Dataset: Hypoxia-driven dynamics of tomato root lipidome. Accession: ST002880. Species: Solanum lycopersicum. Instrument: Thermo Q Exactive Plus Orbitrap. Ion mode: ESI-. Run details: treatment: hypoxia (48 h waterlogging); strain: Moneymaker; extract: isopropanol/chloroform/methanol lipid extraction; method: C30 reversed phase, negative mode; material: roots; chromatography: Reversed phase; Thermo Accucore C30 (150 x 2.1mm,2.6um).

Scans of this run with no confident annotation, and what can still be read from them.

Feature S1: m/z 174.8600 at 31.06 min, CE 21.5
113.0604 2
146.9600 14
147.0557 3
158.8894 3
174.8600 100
Likely inorganic or metal-containing ion.

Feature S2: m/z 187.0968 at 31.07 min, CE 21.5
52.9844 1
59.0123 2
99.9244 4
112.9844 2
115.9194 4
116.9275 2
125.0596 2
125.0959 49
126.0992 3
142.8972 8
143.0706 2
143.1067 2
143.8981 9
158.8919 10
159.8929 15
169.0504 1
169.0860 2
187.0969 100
Likely inorganic or metal-containing ion. A better scan would help confirm this.

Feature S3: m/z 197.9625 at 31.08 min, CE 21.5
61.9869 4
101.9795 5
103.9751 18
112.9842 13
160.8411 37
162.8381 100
Likely inorganic or metal-containing ion. The spectrum may be mixed.

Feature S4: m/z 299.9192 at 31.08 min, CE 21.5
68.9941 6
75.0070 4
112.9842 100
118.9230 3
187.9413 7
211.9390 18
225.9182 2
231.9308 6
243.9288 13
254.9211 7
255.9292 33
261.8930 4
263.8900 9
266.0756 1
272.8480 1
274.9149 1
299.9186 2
Likely inorganic or metal-containing ion.

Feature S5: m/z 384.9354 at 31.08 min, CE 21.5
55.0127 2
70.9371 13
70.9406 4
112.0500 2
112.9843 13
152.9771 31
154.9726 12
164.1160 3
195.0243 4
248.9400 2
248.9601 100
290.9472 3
Likely inorganic or metal-containing ion. The spectrum may be mixed.

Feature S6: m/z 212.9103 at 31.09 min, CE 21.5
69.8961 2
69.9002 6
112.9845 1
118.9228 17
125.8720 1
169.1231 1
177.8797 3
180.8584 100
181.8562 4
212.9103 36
Likely inorganic or metal-containing ion. The spectrum may be mixed.

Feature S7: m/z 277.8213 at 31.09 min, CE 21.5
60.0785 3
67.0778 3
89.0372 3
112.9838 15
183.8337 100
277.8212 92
Likely inorganic or metal-containing ion. A better scan would help confirm this.

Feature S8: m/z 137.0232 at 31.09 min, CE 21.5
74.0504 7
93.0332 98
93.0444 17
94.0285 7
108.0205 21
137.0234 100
Precursor loses CO2 to 93.0332. Formula: undetermined. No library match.

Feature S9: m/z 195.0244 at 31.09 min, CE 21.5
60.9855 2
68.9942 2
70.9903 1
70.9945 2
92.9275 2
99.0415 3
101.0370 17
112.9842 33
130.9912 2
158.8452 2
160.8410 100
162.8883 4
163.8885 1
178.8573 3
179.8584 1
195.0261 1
Likely inorganic or metal-containing ion. The spectrum may be mixed.

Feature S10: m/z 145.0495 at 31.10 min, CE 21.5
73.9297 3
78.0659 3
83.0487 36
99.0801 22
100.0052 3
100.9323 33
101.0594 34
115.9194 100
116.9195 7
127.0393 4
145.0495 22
Likely inorganic or metal-containing ion. A better scan would help confirm this. The spectrum may be mixed.

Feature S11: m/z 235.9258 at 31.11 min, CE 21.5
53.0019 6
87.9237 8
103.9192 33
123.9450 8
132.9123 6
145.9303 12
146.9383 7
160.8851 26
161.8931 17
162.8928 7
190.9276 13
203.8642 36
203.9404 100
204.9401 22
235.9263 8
Likely inorganic or metal-containing ion.

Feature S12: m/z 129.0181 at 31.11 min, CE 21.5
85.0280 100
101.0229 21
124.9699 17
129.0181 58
Likely inorganic or metal-containing ion. A better scan would help confirm this. The spectrum may be mixed.

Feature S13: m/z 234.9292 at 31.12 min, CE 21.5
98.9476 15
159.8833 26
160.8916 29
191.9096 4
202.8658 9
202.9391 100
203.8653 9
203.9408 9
Likely inorganic or metal-containing ion.

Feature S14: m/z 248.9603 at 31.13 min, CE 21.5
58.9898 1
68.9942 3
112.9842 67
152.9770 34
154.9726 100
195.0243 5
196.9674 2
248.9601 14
Likely inorganic or metal-containing ion.

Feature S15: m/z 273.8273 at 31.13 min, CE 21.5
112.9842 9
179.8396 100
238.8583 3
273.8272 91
Likely inorganic or metal-containing ion. A better scan would help confirm this.

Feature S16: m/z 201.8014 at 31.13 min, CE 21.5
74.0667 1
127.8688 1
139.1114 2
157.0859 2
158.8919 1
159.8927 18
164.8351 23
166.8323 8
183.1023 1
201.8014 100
Likely inorganic or metal-containing ion.

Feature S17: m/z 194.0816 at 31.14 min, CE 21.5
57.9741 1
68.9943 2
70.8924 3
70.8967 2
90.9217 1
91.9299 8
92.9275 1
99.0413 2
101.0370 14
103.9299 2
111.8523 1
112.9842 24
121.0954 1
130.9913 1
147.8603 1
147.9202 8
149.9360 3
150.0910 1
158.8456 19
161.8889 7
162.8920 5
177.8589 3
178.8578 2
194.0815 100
Likely inorganic or metal-containing ion. A better scan would help confirm this. The spectrum may be mixed.

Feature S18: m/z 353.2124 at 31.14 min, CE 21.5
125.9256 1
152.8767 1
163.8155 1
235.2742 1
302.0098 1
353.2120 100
Tentative composition C23H29O3-. A better scan would help confirm this.

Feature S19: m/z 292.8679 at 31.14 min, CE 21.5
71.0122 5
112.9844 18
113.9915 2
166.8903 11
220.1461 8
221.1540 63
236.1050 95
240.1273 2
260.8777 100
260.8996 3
Likely inorganic or metal-containing ion. A better scan would help confirm this. The spectrum may be mixed.
